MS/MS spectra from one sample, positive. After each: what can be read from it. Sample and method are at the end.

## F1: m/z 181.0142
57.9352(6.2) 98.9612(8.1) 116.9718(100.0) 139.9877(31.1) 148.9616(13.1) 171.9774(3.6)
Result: Likely inorganic or metal-containing ion. Elutes at 656 s.

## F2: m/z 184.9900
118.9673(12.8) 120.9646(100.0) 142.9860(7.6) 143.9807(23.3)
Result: Likely inorganic or metal-containing ion. Elutes at 658 s.

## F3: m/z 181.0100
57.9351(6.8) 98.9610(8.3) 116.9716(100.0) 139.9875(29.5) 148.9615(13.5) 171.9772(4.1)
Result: Likely inorganic or metal-containing ion. Elutes at 666 s.

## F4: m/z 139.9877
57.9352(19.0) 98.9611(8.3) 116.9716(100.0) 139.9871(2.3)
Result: Likely inorganic or metal-containing ion. A better scan would help confirm this. Elutes at 667 s.

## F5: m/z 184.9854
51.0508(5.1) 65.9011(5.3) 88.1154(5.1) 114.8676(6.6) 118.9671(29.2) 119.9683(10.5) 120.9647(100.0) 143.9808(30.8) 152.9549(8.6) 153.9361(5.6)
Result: Likely inorganic or metal-containing ion. Elutes at 668 s.

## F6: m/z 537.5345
161.9612(5.7) 281.2950(24.4)(C18H37N2+) 282.2781(100.0)(C18H36NO+) 283.2840(7.7) 289.2635(6.2)(C19H33N2+) 299.3049(24.7)(C18H39N2O+) 305.8817(7.4) 494.2007(6.4)
Result: [M+H]+ of C34H68N2O2; a weak lead is N-[2-(hexadecanoylamino)ethyl]hexadecanamide, CCCCCCCCCCCCCCCC(=O)NCCNC(=O)CCCCCCCCCCCCCCC or something close to it. Likely class: Fatty Acyls. Elutes at 669 s.
Structure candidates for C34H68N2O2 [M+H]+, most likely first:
- N-[2-(hexadecanoylamino)ethyl]hexadecanamide, CCCCCCCCCCCCCCCC(=O)NCCNC(=O)CCCCCCCCCCCCCCC (0.67)
- something else (0.33)

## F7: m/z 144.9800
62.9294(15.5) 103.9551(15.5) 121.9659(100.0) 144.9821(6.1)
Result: Likely inorganic or metal-containing ion. A better scan would help confirm this. Elutes at 674 s.

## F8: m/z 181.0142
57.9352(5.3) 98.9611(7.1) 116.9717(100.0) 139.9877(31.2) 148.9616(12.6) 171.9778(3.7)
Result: Likely inorganic or metal-containing ion. Elutes at 677 s.

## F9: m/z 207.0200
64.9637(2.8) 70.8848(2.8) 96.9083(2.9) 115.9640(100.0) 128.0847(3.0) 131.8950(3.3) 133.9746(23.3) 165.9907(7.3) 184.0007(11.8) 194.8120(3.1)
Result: Likely inorganic or metal-containing ion. A better scan would help confirm this. Elutes at 679 s.

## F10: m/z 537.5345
281.2944(34.3)(C18H37N2+) 282.2780(100.0)(C18H36NO+) 283.2818(11.1) 299.3047(23.5)(C18H39N2O+) 300.3073(2.0) 537.5378(3.7)(C34H69N2O2+ precursor)
Result: [M+H]+ of C34H68N2O2; a weak lead is N-[2-(hexadecanoylamino)ethyl]hexadecanamide, CCCCCCCCCCCCCCCC(=O)NCCNC(=O)CCCCCCCCCCCCCCC or something close to it. Likely class: Fatty Acyls. Elutes at 689 s.
Structure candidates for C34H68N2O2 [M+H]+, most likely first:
- N-[2-(hexadecanoylamino)ethyl]hexadecanamide, CCCCCCCCCCCCCCCC(=O)NCCNC(=O)CCCCCCCCCCCCCCC (0.68)
- something else (0.32)

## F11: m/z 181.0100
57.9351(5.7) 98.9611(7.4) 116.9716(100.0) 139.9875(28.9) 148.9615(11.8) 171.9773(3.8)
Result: Likely inorganic or metal-containing ion. Elutes at 697 s.

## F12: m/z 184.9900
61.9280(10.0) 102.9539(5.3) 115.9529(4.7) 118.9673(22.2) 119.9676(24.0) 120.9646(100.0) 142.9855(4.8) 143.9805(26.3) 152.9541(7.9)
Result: Likely inorganic or metal-containing ion. Elutes at 699 s.

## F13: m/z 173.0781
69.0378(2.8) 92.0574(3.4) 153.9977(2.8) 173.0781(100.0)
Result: Likely inorganic or metal-containing ion. A better scan would help confirm this. Elutes at 700 s.

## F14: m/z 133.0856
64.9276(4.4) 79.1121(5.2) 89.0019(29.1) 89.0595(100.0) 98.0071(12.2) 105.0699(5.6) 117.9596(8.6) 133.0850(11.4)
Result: Fragments with one fitting formula: 89.0595 C4H9O2+. Often a marker: 89.0595 (polyethylene glycol unit); isomers are possible. Candidate ion formulas, none certain: C6H13O3+ (score 0.09, explains 35%). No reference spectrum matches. Elutes at 702 s.

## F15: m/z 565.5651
281.2941(26.7)(C18H37N2+) 282.2774(100.0) 283.2805(5.9) 299.3057(18.7)(C18H39N2O+) 309.3252(21.4)(C20H41N2+) 310.3094(98.0)(C20H40NO+) 311.3129(9.3) 327.3354(12.0)(C20H43N2O+) 407.9355(6.4) 460.5634(6.6)
Result: Ion formula C36H73N2O2+; adduct and structure open. Likely class: Fatty Acyls. Elutes at 703 s.

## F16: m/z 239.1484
54.9364(3.8) 66.9569(3.4) 89.0596(100.0)(C4H9O2+) 133.0856(44.0)(C6H13O3+) 180.0377(5.8) 180.0763(5.2) 239.1513(9.2)
Result: [M+H]+ of C10H22O6; best candidate, uncertain: pentaethylene glycol, OCCOCCOCCOCCOCCO. Likely class: Organooxygen compounds. Elutes at 703 s.
Structure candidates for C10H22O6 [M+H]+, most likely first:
- pentaethylene glycol, OCCOCCOCCOCCOCCO (0.56)
- something else (0.44)

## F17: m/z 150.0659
68.0497(16.1)(C4H6N+ (C3H2N2O lost)) 107.0604(6.9)(C6H7N2+ (HNCO lost)) 108.0553(9.4)(C5H6N3+ (C2H2O lost)) 108.0805(5.5) 109.0395(5.7)(C5H5N2O+ (C2H3N lost)) 109.0759(24.8) 122.0710(6.5)(C6H8N3+ (CO lost)) 123.0549(6.2)(C6H7N2O+ (HCN lost)) 133.0757(5.4) 150.0660(100.0)(C7H8N3O+ precursor)
Result: Ion formula probably C7H8N3O+. Elutes at 703 s.

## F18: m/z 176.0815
93.0445(6.0)(C5H5N2+ (C4H5NO lost)) 122.0832(5.0)(C7H10N2+•) 133.0759(7.8)(C8H9N2+ (HNCO lost)) 134.0708(14.7)(C7H8N3+ (C2H2O lost)) 134.0964(9.6) 135.0546(7.3)(C7H7N2O+ (C2H3N lost)) 135.0911(8.5) 136.0993(20.1) 148.0866(8.0)(C8H10N3+ (CO lost)) 176.0810(100.0)(C9H10N3O+ precursor)
Result: Ion formula C9H10N3O+; adduct and structure open. Elutes at 704 s.

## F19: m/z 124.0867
82.0651(1.5)(C5H8N+ (CH2N2 lost)) 83.0603(5.4)(C4H7N2+ (C2H3N lost)) 84.0444(8.2) 84.0554(2.2)(C3H6N3+ (C3H4 lost)) 97.0761(0.7)(C5H9N2+ (HCN lost)) 107.0601(2.3)(C6H7N2+ (NH3 lost)) 108.0683(0.6) 124.0867(100.0)(C6H10N3+ precursor)
Result: Ion formula C6H10N3+; adduct and structure open. Likely class: Diazines. Elutes at 704 s.

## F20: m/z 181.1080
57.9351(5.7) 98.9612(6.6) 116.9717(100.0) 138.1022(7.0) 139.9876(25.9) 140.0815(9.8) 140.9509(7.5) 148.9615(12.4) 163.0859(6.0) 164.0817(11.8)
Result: Ion formula probably C8H13N4O+. Another ion of the same compound would help confirm this. Some main peaks are unassigned, so the spectrum may be mixed. Elutes at 705 s.

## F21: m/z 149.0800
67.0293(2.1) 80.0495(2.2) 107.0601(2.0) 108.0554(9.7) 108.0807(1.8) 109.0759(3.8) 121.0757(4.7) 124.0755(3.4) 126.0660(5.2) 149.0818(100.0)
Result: Fragments with one fitting formula: 121.0757 C7H9N2+, 108.0554 C5H6N3+, 107.0601 C6H7N2+, 80.0495 C5H6N+, 67.0293 C3H3N2+. Formula: undetermined. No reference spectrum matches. Elutes at 705 s.

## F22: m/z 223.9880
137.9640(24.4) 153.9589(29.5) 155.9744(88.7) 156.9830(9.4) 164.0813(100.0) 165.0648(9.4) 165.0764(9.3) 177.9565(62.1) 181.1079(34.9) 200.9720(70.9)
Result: Likely inorganic or metal-containing ion. Elutes at 705 s.

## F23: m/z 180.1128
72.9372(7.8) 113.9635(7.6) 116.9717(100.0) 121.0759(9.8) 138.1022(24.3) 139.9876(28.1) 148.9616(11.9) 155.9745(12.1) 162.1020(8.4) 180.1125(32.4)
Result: Ion formula probably C9H14N3O+. A better scan would help confirm this. Some main peaks are unassigned, so the spectrum may be mixed. Elutes at 706 s.

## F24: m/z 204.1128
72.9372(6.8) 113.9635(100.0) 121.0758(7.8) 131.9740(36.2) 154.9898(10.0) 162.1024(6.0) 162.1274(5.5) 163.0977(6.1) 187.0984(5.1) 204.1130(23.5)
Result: Ion formula probably C11H14N3O+. This spectrum alone may not be enough to confirm it. Some main peaks are unassigned, so the spectrum may be mixed. Elutes at 706 s.

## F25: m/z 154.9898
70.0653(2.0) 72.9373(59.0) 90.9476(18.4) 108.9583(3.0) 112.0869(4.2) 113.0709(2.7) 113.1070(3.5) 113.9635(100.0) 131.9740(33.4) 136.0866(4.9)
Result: Likely inorganic or metal-containing ion. Elutes at 707 s.

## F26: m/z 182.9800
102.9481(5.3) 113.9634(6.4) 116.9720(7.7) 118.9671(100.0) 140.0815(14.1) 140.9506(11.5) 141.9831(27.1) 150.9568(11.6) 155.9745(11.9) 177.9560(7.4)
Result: Likely inorganic or metal-containing ion. Elutes at 707 s.

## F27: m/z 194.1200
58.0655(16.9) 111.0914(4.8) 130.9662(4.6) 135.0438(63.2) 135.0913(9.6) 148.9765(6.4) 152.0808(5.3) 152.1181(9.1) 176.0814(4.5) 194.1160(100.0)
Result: Fragments with one fitting formula: 58.0655 C3H8N+. Formula: undetermined. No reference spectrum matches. Elutes at 707 s.

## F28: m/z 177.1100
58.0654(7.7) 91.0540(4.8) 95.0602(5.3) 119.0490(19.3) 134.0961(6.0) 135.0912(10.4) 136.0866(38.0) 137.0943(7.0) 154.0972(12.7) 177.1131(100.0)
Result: Fragments with one fitting formula: 95.0602 C5H7N2+, 58.0654 C3H8N+. Formula: undetermined. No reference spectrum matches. Elutes at 708 s.

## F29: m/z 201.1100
64.9777(33.6) 159.0910(3.9)(C10H11N2+ (CH2N2 lost)) 160.0863(10.4)(C9H10N3+ (C2H3N lost)) 161.0696(6.2) 161.0820(3.7)(C8H9N4+ (C3H4 lost)) 161.0943(11.6)(C9H11N3+•) 161.1070(7.2)(C10H13N2+ (CN2 lost)) 174.1021(7.1)(C10H12N3+ (HCN lost)) 178.0034(2.9) 201.1133(100.0)(C11H13N4+ precursor)
Result: Ion formula probably C11H13N4+. Elutes at 708 s.

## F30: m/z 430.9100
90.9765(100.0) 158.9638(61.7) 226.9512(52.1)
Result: Likely inorganic or metal-containing ion. Elutes at 710 s.

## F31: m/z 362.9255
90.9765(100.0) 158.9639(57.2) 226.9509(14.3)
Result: Likely salt cluster ion: C5H5O10Na6+. Elutes at 710 s.

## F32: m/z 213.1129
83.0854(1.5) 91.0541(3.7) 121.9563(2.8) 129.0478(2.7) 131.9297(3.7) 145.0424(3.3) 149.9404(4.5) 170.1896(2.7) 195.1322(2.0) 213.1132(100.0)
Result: Ion formula probably C12H13N4+. A better scan would help confirm this. Elutes at 710 s.

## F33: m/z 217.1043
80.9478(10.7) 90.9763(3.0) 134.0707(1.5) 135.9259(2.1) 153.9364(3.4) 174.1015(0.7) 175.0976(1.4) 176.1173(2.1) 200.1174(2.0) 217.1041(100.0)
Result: Likely inorganic or metal-containing ion. A better scan would help confirm this. Elutes at 710 s.

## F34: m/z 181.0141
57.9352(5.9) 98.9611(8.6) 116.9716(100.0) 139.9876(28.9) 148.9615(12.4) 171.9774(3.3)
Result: Likely inorganic or metal-containing ion. Elutes at 711 s.

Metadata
Organism: Rattus
Acquired on: Q Exactive
Preparation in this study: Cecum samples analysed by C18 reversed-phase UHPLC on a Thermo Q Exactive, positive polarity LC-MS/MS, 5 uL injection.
Material: cecum
Method: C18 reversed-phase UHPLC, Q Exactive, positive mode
Project: SEED - Rat Cecum
Tags: SEED, CMI, rat, cecum
Repository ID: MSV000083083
